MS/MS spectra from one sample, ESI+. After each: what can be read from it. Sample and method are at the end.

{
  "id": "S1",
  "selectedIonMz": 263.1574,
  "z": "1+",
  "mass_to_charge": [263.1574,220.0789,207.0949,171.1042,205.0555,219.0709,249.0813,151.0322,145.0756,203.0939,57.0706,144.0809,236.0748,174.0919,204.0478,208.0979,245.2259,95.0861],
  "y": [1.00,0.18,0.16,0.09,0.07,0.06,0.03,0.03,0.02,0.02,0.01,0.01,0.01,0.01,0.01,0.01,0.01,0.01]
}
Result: Peaks explained: 207.0949 C11H15N2S+, 151.0322 C7H7N2S+. Tentative composition C15H23N2S+. Observed at 31.3 min.

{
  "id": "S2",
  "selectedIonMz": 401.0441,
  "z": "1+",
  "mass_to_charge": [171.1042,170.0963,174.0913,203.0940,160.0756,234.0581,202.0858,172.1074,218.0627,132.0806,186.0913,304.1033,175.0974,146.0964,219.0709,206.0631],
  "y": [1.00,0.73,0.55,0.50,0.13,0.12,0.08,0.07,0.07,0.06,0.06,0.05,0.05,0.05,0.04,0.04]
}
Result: Peaks explained: 234.0581 C12H12NO2S+, 202.0858 C12H12NO2+, 170.0963 C12H12N+, 160.0756 C10H10NO+. Likely formula C19H16N2O2S3 ([M+H]+, ion C19H17N2O2S3+). Observed at 33.6 min.

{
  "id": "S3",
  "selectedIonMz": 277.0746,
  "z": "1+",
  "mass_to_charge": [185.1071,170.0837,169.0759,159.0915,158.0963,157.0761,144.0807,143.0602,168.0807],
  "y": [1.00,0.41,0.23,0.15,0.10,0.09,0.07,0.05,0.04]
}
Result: Likely calcium adduct ion: CaC14H13N4+. Observed at 28.4 min.

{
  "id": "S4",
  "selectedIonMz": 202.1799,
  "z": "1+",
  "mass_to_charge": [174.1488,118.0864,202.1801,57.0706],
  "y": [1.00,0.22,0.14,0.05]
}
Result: Fragment formulas: 174.1488 C9H20NO2+, 118.0864 C5H12NO2+. Tentatively ethyl N,N-dibutylcarbamate, CCCCN(CCCC)C(=O)OCC or a related isomer (C11H23NO2, [M+H]+). Observed at 29.6 min.
Chance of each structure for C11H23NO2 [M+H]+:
- ethyl N,N-dibutylcarbamate, CCCCN(CCCC)C(=O)OCC, p=45%
- not listed, p=55%

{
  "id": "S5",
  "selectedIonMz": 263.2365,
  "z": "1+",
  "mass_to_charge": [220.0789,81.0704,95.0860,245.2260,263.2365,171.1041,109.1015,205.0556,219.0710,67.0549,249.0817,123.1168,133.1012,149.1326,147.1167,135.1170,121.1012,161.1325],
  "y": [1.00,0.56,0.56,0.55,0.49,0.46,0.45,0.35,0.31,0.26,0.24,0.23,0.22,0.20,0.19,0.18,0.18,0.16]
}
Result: Fragments: 245.2260 C18H29+, 95.0860 C7H11+, 81.0704 C6H9+. Composition C18H31O+; not identified further. Class: Fatty Acyls. Observed at 30.4 min.

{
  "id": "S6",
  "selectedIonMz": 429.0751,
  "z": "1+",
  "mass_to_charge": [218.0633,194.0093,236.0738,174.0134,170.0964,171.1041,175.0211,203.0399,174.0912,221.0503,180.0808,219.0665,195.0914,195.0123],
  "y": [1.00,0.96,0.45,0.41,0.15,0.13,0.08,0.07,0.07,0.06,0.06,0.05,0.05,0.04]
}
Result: Fragments: 236.0738 C12H14NO2S+, 218.0633 C12H12NOS+, 194.0093 C9H8NS2+. Tentative composition C21H21N2O2S3+. Observed at 32.1 min.
Chance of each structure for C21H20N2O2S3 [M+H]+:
- CC(Sc1nc2ccccc2s1)S(=O)(=O)c1cccc2c(N(C)C)cccc12 (in silico), p=14%
- not listed, p=86%

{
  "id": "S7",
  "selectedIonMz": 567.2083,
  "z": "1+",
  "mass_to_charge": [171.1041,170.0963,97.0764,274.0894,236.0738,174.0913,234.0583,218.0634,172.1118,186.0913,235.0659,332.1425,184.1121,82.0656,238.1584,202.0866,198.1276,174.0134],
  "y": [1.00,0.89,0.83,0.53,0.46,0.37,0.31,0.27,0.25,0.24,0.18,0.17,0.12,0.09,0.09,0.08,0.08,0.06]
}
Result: Fragment formulas: 218.0634 C12H12NOS+, 172.1118 C12H14N+, 170.0963 C12H12N+, 97.0764 C5H9N2+. Likely formula C29H34N4O4S2 ([M+H]+, ion C29H35N4O4S2+). Observed at 29.3 min.

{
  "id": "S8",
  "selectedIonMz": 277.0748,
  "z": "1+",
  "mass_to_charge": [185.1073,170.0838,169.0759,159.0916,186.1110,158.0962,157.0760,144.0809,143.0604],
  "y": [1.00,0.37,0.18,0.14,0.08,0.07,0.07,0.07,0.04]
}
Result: Likely calcium adduct ion: CaC14H13N4+. Observed at 30.1 min.

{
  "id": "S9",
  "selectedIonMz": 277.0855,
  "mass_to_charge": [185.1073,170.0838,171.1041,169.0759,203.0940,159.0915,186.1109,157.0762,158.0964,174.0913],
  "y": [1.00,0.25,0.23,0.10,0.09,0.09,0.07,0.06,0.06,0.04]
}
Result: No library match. Ranked ion formulas (unconfirmed): C13H14ClN4O+ (92% of fragment height). Observed at 31.6 min.

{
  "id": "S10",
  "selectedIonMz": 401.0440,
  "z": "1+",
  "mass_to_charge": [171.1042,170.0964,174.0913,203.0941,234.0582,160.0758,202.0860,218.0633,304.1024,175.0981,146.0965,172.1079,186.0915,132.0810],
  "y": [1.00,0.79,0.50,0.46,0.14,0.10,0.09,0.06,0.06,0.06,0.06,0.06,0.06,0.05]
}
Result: Fragments: 234.0582 C12H12NO2S+, 218.0633 C12H12NOS+, 202.0860 C12H12NO2+, 170.0964 C12H12N+, 160.0758 C10H10NO+, 146.0965 C10H12N+. Likely formula C19H16N2O2S3 ([M+H]+, ion C19H17N2O2S3+). Observed at 32.5 min.

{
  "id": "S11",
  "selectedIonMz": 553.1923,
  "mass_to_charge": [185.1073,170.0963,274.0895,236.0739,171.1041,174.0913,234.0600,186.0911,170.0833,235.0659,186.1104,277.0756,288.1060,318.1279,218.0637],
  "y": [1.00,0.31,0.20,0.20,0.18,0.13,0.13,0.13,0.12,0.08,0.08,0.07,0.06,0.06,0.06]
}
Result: Fragments: 186.0911 C12H12NO+, 185.1073 C12H13N2+, 170.0963 C12H12N+. Likely formula C28H32N4O4S2 ([M+H]+, ion C28H33N4O4S2+). Observed at 28.6 min.

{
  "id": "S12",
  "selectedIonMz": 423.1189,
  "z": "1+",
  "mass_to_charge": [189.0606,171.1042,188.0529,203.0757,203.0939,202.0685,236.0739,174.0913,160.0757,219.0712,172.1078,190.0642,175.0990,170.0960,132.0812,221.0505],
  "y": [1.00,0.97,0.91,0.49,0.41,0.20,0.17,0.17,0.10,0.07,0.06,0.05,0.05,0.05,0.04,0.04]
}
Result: Fragment formulas: 202.0685 C12H12NS+, 188.0529 C11H10NS+, 170.0960 C12H12N+, 160.0757 C10H10NO+, 132.0812 C9H10N+. Likely formula C23H22N2O2S2 ([M+H]+, ion C23H23N2O2S2+). Observed at 33.3 min.

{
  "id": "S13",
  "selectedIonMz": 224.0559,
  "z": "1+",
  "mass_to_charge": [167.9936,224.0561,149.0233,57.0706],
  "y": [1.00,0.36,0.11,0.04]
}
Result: Fragment formulas: 167.9936 C7H6NS2+, 57.0706 C4H9+. Likely formula C11H13NS2 ([M+H]+, ion C11H14NS2+). Class: Benzothiazoles. Observed at 33.9 min.
Chance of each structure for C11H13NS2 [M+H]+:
- Butylcaptax, CCCCSc1nc2ccccc2s1, p=15%
- 2-tert-butylsulfanyl-1,3-benzothiazole, CC(C)(C)Sc1nc2ccccc2s1, p=7%
- 2-(2-methylpropylsulfanyl)-1,3-benzothiazole, CC(C)CSc1nc2ccccc2s1, p=6%
- not listed, p=72%

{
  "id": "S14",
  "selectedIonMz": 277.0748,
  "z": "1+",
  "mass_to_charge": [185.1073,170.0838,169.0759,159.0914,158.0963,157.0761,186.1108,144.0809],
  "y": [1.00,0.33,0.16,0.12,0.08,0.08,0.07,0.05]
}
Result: Likely calcium adduct ion: CaC14H13N4+. Observed at 32.9 min.

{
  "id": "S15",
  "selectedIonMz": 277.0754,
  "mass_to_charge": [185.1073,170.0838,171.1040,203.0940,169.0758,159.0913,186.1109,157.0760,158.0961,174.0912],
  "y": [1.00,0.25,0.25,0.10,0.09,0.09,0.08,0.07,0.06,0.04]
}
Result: Likely calcium adduct ion: CaC14H13N4+. Observed at 32.0 min.

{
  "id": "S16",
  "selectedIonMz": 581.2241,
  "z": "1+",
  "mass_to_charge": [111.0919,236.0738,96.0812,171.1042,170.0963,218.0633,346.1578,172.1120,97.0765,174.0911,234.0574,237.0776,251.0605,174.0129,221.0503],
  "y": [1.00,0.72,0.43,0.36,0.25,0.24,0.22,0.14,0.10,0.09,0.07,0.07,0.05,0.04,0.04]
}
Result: Fragments: 170.0963 C12H12N+, 111.0919 C6H11N2+, 96.0812 C6H10N+. Likely formula C30H36N4O4S2 ([M+H]+, ion C30H37N4O4S2+). Observed at 30.7 min.

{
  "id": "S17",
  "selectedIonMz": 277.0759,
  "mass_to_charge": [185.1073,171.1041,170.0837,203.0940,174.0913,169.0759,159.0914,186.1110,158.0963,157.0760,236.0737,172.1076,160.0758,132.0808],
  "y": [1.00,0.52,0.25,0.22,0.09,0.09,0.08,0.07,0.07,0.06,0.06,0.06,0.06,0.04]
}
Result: Likely calcium adduct ion: CaC14H13N4+. Observed at 31.6 min.

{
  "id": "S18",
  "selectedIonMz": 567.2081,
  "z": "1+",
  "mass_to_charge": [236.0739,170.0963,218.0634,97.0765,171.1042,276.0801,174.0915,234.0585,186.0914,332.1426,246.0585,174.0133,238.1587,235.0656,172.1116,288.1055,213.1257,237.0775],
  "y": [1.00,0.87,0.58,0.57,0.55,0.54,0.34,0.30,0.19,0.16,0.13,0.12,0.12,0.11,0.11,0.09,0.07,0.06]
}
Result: Fragments: 235.0656 C10H11N4OS+, 234.0585 C12H12NO2S+, 218.0634 C12H12NOS+, 186.0914 C12H12NO+, 170.0963 C12H12N+, 97.0765 C5H9N2+. Likely formula C29H34N4O4S2 ([M+H]+, ion C29H35N4O4S2+). Observed at 29.9 min.

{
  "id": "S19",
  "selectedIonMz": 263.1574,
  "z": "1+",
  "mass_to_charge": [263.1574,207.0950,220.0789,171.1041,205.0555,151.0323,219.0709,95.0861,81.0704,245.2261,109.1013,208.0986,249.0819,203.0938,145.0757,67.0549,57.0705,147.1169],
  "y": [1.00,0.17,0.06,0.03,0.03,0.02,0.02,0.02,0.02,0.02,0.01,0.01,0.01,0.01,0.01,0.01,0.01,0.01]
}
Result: Fragment formulas: 207.0950 C11H15N2S+, 151.0323 C7H7N2S+, 95.0861 C7H11+, 81.0704 C6H9+. Tentative composition C15H23N2S+. Observed at 30.8 min.
Chance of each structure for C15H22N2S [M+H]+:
- N,N-dibutyl-1,3-benzothiazol-2-amine, CCCCN(CCCC)c1nc2ccccc2s1, p=23%
- not listed, p=77%

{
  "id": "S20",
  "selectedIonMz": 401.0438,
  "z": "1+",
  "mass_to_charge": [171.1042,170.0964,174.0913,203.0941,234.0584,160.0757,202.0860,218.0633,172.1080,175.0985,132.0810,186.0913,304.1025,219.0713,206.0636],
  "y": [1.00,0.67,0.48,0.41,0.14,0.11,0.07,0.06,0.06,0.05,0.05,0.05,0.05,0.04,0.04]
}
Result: Main product ions: 234.0584 C12H12NO2S+, 170.0964 C12H12N+, 160.0757 C10H10NO+. Likely formula C19H16N2O2S3 ([M+H]+, ion C19H17N2O2S3+). Observed at 32.9 min.

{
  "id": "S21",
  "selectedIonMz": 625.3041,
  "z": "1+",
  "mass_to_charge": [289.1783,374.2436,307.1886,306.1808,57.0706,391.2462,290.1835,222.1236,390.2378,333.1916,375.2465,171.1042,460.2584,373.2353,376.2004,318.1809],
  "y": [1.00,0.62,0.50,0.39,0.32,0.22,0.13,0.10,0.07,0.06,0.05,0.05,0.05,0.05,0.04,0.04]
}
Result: Main product ions: 374.2436 C21H32N3O3+, 306.1808 C16H24N3O3+. Tentative composition C33H45N4O6S+. Observed at 32.4 min.

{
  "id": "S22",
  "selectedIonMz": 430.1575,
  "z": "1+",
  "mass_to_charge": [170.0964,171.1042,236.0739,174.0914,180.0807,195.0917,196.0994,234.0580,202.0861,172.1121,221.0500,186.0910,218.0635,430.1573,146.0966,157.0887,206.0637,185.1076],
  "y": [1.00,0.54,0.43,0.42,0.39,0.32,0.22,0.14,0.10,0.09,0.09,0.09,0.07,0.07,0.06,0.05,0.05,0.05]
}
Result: Main product ions: 202.0861 C12H12NO2+, 195.0917 C13H11N2+, 172.1121 C12H14N+, 170.0964 C12H12N+. Tentatively CN(C)c1cccc2c(S(=O)(=O)NN=C(c3ccccc3)c3ccccc3)cccc12 or a related isomer (C25H23N3O2S, [M+H]+). Class: Naphthalenes. Observed at 31.9 min.
Chance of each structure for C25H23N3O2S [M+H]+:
- CN(C)c1cccc2c(S(=O)(=O)NN=C(c3ccccc3)c3ccccc3)cccc12, p=26%
- not listed, p=74%

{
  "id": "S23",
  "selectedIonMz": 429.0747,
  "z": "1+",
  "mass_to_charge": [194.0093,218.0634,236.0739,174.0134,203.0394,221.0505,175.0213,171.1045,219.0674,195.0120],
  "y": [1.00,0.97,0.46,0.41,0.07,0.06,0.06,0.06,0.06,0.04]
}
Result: Fragments: 236.0739 C12H14NO2S+, 218.0634 C12H12NOS+, 194.0093 C9H8NS2+, 175.0213 C10H7OS+. Tentative composition C21H21N2O2S3+. Observed at 32.7 min.
Chance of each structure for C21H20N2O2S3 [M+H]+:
- CC(Sc1nc2ccccc2s1)S(=O)(=O)c1cccc2c(N(C)C)cccc12 (in silico), p=14%
- not listed, p=86%

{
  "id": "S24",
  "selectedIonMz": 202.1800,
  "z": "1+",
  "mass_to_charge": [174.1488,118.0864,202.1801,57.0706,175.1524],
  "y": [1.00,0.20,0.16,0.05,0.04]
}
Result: Tentatively ethyl N,N-dibutylcarbamate, CCCCN(CCCC)C(=O)OCC or a related isomer (C11H23NO2, [M+H]+). Observed at 29.2 min.
Chance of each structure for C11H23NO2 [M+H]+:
- ethyl N,N-dibutylcarbamate, CCCCN(CCCC)C(=O)OCC, p=45%
- not listed, p=55%

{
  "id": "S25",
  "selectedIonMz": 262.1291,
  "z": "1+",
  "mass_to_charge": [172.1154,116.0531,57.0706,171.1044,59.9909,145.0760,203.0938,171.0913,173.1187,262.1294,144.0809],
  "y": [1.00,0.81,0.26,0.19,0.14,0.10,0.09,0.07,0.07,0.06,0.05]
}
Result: Likely formula C12H23NOS2 ([M+H]+, ion C12H24NOS2+). This scan alone may not settle the call. Observed at 29.5 min.
Chance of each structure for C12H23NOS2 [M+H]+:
- CCCCN(CCCC)C(=S)SCC(C)=O (in silico), p=11%
- not listed, p=89%

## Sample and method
Source given for the study: environmental samples
Method: carbonyl derivatization
Data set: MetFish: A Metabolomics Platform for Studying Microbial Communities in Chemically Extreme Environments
